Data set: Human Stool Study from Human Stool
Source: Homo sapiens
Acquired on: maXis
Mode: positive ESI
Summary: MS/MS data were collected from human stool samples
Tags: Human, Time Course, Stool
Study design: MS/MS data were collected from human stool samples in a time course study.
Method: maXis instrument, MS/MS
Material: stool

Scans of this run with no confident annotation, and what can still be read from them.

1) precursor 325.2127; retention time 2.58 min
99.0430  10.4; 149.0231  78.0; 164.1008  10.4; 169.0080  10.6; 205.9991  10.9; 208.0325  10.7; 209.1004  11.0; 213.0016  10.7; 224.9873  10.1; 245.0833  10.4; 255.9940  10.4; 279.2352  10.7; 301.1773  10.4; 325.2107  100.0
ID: The ion is C20H30NaO2+. Another ion of the same compound would help confirm this. Much of the strong signal is not assigned to this ion.

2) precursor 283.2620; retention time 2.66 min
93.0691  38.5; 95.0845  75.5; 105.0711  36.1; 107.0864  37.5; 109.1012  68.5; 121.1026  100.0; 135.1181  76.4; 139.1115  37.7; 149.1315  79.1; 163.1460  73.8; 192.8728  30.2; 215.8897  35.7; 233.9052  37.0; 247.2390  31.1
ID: The ion is C18H35O2+. A better scan would help confirm this.

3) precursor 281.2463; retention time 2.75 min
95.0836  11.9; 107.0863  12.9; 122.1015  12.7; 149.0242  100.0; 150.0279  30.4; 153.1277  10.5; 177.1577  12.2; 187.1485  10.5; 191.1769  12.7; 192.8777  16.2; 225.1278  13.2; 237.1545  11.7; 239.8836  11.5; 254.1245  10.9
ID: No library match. No confident formula. Small ions: 107.0863 C8H11+.

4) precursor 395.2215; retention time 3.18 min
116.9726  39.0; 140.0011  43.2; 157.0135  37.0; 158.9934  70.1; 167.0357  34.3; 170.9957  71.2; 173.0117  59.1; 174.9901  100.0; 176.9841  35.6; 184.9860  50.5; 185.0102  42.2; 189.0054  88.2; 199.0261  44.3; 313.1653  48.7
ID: Likely metal adduct ion. A better scan would help confirm this. (p = 0.64)

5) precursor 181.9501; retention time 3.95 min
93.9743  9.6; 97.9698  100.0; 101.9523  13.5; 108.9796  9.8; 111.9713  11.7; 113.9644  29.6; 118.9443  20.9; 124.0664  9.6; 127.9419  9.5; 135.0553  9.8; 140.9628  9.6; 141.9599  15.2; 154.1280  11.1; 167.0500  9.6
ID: Likely inorganic or metal-containing ion. A better scan would help confirm this. (p = 0.78)

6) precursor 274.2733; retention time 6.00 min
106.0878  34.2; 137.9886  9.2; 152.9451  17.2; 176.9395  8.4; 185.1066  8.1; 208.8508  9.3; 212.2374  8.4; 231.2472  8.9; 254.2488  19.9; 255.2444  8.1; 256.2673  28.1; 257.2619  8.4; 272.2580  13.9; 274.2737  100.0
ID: Best ion formula, uncertain: C16H36NO2+.

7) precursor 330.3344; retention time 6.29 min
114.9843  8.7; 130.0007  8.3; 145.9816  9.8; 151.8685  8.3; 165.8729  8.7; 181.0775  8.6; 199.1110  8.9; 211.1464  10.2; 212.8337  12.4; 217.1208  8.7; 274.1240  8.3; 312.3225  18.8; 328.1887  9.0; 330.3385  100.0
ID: Best ion formula, uncertain: C20H44NO2+. A better scan would help confirm this.

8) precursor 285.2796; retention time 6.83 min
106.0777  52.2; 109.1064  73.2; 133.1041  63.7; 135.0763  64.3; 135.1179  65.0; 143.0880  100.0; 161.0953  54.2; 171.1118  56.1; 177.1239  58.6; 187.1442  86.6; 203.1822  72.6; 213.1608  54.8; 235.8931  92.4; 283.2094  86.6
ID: Best ion formula, uncertain: C18H37O2+. A better scan would help confirm this.

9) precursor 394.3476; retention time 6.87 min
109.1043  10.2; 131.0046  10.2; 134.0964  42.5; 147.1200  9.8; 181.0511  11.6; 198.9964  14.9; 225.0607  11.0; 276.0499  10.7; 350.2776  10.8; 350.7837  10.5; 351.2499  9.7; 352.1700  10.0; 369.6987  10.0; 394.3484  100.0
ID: [M+H]+ of C28H43N; probably DODPA, CC(C)(C)CC(C)(C)c1ccc(Nc2ccc(C(C)(C)CC(C)(C)C)cc2)cc1 or a near isomer.

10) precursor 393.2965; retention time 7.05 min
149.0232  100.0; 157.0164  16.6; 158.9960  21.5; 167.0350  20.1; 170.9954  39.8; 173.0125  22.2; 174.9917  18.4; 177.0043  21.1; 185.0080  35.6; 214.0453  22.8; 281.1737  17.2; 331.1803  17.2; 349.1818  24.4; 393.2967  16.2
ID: Best ion formula, uncertain: C22H42NaO4+. A better scan would help confirm this. Much of the strong signal is not assigned to this ion.

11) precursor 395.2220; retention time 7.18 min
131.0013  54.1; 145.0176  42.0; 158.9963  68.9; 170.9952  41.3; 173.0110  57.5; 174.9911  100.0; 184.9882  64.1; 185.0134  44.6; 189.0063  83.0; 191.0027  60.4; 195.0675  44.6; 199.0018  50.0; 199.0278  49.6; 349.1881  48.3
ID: Likely metal adduct ion. A better scan would help confirm this. (p = 0.61)

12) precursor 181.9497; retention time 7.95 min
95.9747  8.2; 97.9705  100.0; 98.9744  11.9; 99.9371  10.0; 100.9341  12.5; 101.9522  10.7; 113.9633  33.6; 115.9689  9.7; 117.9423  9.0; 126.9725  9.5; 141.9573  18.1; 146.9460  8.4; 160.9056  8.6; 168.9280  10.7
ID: Likely inorganic or metal-containing ion. A better scan would help confirm this. (p = 0.78)

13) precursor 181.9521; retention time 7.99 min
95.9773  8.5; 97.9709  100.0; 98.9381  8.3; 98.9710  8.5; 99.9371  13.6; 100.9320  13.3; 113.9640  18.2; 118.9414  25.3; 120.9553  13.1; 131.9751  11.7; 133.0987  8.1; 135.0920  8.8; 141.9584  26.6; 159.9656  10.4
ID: Likely inorganic or metal-containing ion. (p = 0.80)

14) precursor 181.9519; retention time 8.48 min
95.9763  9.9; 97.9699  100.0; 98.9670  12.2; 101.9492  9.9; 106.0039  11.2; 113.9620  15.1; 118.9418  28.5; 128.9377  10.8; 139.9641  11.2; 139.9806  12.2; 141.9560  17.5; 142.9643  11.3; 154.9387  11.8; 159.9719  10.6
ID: Likely inorganic or metal-containing ion. A better scan would help confirm this. (p = 0.74)

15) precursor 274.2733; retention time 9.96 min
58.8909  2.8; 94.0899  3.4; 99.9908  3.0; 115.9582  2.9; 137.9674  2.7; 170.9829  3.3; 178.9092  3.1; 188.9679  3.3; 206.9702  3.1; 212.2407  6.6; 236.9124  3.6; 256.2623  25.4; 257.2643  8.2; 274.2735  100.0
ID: Best ion formula, uncertain: C16H36NO2+.
